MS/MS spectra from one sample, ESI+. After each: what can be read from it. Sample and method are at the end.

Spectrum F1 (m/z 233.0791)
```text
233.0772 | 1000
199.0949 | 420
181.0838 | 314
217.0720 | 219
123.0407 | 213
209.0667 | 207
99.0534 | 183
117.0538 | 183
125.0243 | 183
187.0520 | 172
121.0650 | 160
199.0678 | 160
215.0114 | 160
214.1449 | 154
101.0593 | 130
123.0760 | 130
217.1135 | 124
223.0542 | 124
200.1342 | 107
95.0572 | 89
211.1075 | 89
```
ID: Best ion formula, uncertain: C11H14NaO4+. This ion alone may not settle the call. Retention time: 0.9 min.

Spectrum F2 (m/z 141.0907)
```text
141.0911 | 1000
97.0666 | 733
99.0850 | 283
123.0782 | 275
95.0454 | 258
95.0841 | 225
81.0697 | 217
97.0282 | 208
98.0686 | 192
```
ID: C8H13O2+; most likely C8H12O2 as [M+H]+. No structure assigned. (p = 0.86). Retention time: 1.1 min.
Fragment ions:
  81.0697: C6H9+
  95.0841: C7H11+
  97.0282: C5H5O2+
  97.0666: C6H9O+
  141.0911: precursor
Candidates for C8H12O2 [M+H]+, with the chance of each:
  Dimedone, CC1(C)CC(=O)CC(=O)C1 (15%)
  1-(2-methyl-3,4-dihydro-2H-pyran-3-yl)ethanone, CC(=O)C1CC=COC1C (5%)
  7a-methyl-2,3,3a,4-tetrahydrofuro[2,3-b]pyran, CC12OC=CCC1CCO2 (4%)
  other (76%)

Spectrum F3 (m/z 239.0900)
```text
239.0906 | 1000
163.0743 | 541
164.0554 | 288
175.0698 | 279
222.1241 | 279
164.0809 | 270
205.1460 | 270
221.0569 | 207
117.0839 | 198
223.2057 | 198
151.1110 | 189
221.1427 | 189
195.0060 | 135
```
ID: Best ion formula, uncertain: C10H16NaO5+. This ion alone may not settle the call. Much of the strong signal is not assigned to this ion. Retention time: 0.9 min.

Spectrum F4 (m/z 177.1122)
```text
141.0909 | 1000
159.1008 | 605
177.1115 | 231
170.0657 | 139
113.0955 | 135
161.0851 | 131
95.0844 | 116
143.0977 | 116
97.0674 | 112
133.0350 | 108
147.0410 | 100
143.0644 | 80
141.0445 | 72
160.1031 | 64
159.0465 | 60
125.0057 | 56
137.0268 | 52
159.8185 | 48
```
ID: C8H17O4+; most likely C8H16O4 as [M+H]+. No structure assigned. (p = 0.83). Retention time: 0.9 min.
Fragment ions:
  95.0844: C7H11+
  113.0955: C7H13O+
  141.0909: C8H13O2+
  159.1008: C8H15O3+
  177.1115: precursor

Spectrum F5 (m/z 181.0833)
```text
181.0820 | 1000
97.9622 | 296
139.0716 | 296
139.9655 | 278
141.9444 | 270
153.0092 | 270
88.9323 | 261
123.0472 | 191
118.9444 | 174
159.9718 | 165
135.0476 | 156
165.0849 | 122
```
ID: Best ion formula, uncertain: C8H14NaO3+. This ion alone may not settle the call. Much of the strong signal is not assigned to this ion. Retention time: 1.1 min.

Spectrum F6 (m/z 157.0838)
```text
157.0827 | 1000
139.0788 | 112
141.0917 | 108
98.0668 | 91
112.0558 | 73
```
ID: Best ion formula, uncertain: C6H14NaO3+. A better scan would help confirm this. Retention time: 0.9 min.

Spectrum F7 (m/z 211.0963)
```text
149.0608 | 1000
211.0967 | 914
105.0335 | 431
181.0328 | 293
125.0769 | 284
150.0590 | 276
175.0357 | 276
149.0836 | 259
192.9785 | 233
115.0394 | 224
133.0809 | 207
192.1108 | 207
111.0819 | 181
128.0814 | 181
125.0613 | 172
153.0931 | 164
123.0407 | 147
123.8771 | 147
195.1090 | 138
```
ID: Best ion formula, uncertain: C11H15O4+. Retention time: 0.9 min.

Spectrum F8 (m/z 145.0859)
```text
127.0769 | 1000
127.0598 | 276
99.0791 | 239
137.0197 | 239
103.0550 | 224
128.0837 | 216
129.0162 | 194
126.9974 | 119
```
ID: C7H13O3+; most likely C7H12O3 as [M+H]+. No structure assigned. (p = 0.88). Retention time: 0.9 min.
Fragment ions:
  99.0791: C6H11O+
  127.0769: C7H11O2+
Candidates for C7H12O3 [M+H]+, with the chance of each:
  5-Acetylvaleric Acid, CC(=O)CCCCC(=O)O (16%)
  3-hydroxy-5-propyloxolan-2-one, CCCC1CC(O)C(=O)O1 (7%)
  3-hydroxyhept-3-enoic acid, CCCC=C(O)CC(=O)O (4%)
  other (73%)

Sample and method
MS platform: maXis
Method: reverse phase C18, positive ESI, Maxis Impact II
Run type: blank
Dataset: Lululemon clothes study
Repository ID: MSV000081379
